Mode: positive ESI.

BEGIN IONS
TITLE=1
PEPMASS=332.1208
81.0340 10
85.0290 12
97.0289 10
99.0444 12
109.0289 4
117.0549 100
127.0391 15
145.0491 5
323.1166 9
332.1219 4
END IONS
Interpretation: By mass alone: 127.0391 C6H7O3+, 117.0549 C5H9O3+, 99.0444 C5H7O2+, 97.0289 C5H5O2+, 85.0290 C4H5O2+, 81.0340 C5H5O+. No formula scored well. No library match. It comes off at 35 s.

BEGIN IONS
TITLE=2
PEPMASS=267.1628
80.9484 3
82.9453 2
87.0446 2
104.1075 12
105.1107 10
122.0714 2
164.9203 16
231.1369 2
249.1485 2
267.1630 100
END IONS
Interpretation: Losses from the precursor: C6H10O5 to 105.1107. By mass alone: 122.0714 C6H8N3+. No formula scored well. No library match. It comes off at 35 s.

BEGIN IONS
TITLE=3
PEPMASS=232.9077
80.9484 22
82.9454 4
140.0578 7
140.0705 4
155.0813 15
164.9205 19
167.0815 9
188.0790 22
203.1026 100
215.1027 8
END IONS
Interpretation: No formula scored well. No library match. It comes off at 36 s.

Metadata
Source given for the study: environmental samples
MS platform: Q Exactive
Sample: method: IODA acquisition, positive mode; material: seawater dissolved organic matter
Project: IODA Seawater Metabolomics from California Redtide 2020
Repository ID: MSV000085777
